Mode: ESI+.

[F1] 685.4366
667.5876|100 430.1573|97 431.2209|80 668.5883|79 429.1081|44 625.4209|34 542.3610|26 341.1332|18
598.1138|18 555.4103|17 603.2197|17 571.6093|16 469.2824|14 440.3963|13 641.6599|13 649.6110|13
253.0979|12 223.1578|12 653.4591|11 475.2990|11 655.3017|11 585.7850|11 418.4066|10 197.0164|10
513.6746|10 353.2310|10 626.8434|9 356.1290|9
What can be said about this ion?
The ion is C42H63NaO4P+. This ion alone may not settle the call. Retention time: 5266 s.

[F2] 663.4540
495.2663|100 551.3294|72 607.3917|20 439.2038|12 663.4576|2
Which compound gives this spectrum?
Mass differences fit C4H8 to 607.3917. [M+H]+ of C42H63O4P; best candidate, uncertain: Tris(2,4-di-tert-butylphenyl)phosphate, CC(C)(C)c1ccc(OP(=O)(Oc2ccc(C(C)(C)C)cc2C(C)(C)C)Oc2ccc(C(C)(C)C)cc2C(C)(C)C)c(C(C)(C)C)c1. Class: Organic phosphoric acids and derivatives. Retention time: 5268 s.
Ranked candidates for C42H63O4P [M+H]+: Tris(2,4-di-tert-butylphenyl)phosphate, CC(C)(C)c1ccc(OP(=O)(Oc2ccc(C(C)(C)C)cc2C(C)(C)C)Oc2ccc(C(C)(C)C)cc2C(C)(C)C)c(C(C)(C)C)c1 54% | tris(3,5-ditert-butylphenyl) phosphate, CC(C)(C)c1cc(OP(=O)(Oc2cc(C(C)(C)C)cc(C(C)(C)C)c2)Oc2cc(C(C)(C)C)cc(C(C)(C)C)c2)cc(C(C)(C)C)c1 4% | something else 42%

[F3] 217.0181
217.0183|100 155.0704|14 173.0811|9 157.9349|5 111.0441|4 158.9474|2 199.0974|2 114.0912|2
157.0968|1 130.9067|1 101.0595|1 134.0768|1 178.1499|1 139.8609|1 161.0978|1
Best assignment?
Low-mass fragments fit 111.0441 C6H7O2+. Formula: undetermined. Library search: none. Retention time: 5270 s.

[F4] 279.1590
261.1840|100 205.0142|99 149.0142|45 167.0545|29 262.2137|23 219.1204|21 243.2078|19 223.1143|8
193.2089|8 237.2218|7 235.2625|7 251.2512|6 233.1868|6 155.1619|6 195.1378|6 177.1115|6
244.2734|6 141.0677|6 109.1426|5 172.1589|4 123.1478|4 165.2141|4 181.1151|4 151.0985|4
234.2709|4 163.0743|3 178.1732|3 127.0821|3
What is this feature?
Best ion formula, uncertain: C16H23O4+. Much of the strong signal is not assigned to this ion. Retention time: 5272 s.

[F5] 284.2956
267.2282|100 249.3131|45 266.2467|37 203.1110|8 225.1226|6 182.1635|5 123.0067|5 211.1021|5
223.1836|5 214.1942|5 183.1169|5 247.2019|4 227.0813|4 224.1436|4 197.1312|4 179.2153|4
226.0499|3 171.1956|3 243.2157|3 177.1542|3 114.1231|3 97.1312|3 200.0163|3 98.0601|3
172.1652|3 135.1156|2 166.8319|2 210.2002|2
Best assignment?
Best ion formula, uncertain: C18H38NO+. This scan alone may not settle the call. Much of the strong signal is not assigned to this ion. Retention time: 5273 s.

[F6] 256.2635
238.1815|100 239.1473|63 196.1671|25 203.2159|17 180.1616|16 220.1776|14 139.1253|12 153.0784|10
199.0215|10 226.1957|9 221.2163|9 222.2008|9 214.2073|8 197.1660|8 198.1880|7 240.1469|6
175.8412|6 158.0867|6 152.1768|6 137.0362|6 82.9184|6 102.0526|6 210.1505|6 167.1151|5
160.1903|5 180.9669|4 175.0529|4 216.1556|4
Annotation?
Best ion formula, uncertain: C16H34NO+. Retention time: 5281 s.

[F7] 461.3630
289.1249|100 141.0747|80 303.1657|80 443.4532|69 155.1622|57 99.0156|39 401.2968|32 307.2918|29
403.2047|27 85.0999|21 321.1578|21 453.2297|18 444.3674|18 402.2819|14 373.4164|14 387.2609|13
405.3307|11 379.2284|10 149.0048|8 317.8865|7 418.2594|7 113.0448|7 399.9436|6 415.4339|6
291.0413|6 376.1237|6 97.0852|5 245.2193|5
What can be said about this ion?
Best ion formula, uncertain: C29H49O4+. This scan alone may not settle the call. Much of the strong signal is not assigned to this ion. Retention time: 5287 s.

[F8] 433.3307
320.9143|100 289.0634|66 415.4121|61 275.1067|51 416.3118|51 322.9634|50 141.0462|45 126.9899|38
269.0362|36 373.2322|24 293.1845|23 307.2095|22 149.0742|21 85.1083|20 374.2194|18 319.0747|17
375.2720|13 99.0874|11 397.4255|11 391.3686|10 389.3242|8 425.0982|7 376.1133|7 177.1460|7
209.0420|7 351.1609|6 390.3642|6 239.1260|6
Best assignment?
Best ion formula, uncertain: C27H45O4+. This scan alone may not settle the call. Much of the strong signal is not assigned to this ion. Retention time: 5289 s.

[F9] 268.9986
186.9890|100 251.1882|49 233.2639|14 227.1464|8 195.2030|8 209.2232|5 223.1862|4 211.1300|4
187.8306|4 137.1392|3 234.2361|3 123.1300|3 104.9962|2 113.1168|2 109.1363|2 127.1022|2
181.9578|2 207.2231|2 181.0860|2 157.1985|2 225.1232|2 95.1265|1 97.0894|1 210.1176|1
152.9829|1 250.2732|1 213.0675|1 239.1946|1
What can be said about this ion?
Probably not a sample metabolite as such: salt cluster ion, C6H9O6Na4+. This scan alone may not settle the call. Retention time: 5291 s.

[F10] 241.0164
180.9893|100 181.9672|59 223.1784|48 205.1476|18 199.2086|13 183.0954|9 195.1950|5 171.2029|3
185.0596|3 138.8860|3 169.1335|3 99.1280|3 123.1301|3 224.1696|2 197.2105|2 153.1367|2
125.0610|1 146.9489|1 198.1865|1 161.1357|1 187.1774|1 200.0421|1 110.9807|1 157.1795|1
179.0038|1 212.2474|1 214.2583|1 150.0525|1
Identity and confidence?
Reads as inorganic or metal-containing ion. This scan alone may not settle the call. Retention time: 5300 s.

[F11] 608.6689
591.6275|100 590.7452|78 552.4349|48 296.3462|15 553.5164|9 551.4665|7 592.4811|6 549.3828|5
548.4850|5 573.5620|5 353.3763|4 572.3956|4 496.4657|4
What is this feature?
Best ion formula, uncertain: C41H86NO+. This scan alone may not settle the call. Retention time: 5301 s.

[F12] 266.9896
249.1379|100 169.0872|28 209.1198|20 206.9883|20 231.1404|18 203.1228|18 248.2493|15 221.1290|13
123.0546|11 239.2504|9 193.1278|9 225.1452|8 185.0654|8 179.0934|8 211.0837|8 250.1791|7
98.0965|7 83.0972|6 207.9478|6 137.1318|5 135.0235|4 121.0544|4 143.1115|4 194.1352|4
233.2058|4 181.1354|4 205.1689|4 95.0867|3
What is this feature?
Reads as inorganic or metal-containing ion. This scan alone may not settle the call. Retention time: 5306 s.

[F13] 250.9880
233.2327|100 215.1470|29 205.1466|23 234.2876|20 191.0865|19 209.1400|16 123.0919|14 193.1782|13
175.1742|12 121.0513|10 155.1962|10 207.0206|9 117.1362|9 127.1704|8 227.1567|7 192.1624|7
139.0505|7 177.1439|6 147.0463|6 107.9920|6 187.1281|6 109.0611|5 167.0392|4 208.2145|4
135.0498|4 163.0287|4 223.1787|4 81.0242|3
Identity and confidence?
Reads as inorganic or metal-containing ion. This scan alone may not settle the call. Retention time: 5310 s.

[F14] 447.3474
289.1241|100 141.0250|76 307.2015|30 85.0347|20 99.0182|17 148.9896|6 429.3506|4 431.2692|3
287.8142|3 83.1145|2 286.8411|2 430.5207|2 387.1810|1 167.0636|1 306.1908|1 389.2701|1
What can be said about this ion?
Best ion formula, uncertain: C28H47O4+. This scan alone may not settle the call. Much of the strong signal is not assigned to this ion. Retention time: 5312 s.

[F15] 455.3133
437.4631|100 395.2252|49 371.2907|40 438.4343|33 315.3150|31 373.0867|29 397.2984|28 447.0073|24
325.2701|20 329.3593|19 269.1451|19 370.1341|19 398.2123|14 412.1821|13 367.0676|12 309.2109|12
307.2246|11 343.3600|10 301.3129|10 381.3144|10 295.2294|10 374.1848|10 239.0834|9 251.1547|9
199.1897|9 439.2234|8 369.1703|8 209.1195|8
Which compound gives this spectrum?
Mass differences fit C2H2O3 to 381.3144. Best ion formula, uncertain: C27H44NaO4+. This ion alone may not settle the call. Retention time: 5319 s.

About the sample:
Organism or sample type: Homo sapiens
MS platform: LTQ Orbitrap Velos
Sample metadata: method: lipidomics, positive mode; time: 18 hours; material: Calu-3 2B4 cells; treatment: mock infection
Dataset: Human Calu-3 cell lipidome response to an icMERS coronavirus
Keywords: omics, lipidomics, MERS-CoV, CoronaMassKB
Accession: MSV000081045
